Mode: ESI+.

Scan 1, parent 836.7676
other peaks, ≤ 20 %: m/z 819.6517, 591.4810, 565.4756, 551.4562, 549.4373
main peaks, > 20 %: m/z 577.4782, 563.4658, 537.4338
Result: Ion formula C52H102NO6+; adduct and structure open. This scan alone may not settle the call. Much of the strong signal is not assigned to this ion. Retention 27.8 min.

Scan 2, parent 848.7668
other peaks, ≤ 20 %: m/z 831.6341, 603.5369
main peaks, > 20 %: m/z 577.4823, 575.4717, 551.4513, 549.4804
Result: Ion formula C53H102NO6+; adduct and structure open. This scan alone may not settle the call. Retention 27.9 min.

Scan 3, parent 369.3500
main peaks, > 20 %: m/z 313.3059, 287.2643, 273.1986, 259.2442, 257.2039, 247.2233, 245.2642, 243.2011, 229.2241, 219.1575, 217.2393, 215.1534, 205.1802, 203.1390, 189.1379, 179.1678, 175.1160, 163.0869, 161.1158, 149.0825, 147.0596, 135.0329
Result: Ion formula probably C27H45+. This scan alone may not settle the call. Much of the strong signal is not assigned to this ion. Retention 27.9 min.

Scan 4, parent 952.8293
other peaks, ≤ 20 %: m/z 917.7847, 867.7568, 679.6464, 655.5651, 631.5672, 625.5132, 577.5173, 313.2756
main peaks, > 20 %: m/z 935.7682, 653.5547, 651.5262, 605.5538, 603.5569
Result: Ion formula C61H110NO6+; adduct and structure open. This scan alone may not settle the call. Retention 27.9 min.

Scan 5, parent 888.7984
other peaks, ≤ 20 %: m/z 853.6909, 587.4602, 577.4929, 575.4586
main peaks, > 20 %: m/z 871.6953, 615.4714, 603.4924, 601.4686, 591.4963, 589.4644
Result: Ion formula probably C56H106NO6+. This scan alone may not settle the call. Retention 27.9 min.

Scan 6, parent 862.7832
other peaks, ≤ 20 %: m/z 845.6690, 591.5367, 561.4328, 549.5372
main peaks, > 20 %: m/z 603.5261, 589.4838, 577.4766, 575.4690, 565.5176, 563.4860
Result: Ion formula C54H104NO6+; adduct and structure open. Retention 28.0 min.

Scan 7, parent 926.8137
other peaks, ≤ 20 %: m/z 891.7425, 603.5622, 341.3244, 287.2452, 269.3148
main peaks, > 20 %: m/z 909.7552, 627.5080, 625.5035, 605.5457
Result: Ion formula C59H108NO6+; adduct and structure open. Retention 28.0 min.

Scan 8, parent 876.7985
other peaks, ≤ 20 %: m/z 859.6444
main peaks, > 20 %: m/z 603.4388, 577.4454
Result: Ion formula probably C55H106NO6+. Much of the strong signal is not assigned to this ion. Retention 28.0 min.

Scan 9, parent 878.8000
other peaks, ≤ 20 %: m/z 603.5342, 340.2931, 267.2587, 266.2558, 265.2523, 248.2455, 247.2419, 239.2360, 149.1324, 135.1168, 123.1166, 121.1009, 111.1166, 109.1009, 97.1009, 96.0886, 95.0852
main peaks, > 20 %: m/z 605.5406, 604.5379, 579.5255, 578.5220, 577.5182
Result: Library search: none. Formula: undetermined. Low-mass fragments fit 135.1168 C10H15+, 123.1166 C9H15+, 121.1009 C9H13+, 109.1009 C8H13+, 97.1009 C7H13+, 95.0852 C7H11+. Retention 28.0 min.

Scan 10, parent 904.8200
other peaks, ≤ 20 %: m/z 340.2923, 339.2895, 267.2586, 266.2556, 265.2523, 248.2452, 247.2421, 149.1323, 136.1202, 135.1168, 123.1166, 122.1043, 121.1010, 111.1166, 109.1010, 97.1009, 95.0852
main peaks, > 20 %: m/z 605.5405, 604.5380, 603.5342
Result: Ion formula probably C57H108NO6+. The selected precursor is its M+2 isotope peak. Retention 28.0 min.

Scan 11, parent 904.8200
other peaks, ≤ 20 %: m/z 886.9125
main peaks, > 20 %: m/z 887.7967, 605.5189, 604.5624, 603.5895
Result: Ion formula probably C57H108NO6+. The selected precursor is its M+2 isotope peak. Retention 28.0 min.

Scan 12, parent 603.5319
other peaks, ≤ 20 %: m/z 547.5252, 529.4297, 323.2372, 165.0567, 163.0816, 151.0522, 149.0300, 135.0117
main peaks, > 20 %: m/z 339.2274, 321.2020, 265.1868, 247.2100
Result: Ion formula probably C39H71O4+. This scan alone may not settle the call. Much of the strong signal is not assigned to this ion. Retention 28.1 min.

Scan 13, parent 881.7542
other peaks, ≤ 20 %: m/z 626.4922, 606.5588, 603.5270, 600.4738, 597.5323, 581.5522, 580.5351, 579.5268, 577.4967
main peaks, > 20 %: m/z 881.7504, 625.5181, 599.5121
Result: Ion formula probably C55H102NaO6+. Retention 28.1 min.

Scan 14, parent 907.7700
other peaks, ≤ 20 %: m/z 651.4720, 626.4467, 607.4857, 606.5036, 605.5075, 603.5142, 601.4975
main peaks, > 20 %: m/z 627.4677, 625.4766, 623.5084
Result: Ion formula C57H104NaO6+; adduct and structure open. This scan alone may not settle the call. Retention 28.1 min.

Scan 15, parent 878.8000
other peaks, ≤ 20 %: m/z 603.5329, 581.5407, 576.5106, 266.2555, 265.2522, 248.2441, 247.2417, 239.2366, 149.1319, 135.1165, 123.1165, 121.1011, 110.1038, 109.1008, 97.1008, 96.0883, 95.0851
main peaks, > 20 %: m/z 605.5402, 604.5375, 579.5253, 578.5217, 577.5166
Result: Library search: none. Formula: undetermined. Low-mass fragments fit 135.1165 C10H15+, 123.1165 C9H15+, 121.1011 C9H13+, 109.1008 C8H13+, 97.1008 C7H13+, 95.0851 C7H11+. Retention 28.2 min.

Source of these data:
Source: Homo sapiens
Instrument: LTQ Velos ETD
Preparation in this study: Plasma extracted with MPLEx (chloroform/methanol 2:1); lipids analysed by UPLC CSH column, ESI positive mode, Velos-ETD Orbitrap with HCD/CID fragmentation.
Method: LC-MS/MS lipidomics, positive mode
Clinical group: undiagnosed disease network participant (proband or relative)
Material: blood plasma
Dataset: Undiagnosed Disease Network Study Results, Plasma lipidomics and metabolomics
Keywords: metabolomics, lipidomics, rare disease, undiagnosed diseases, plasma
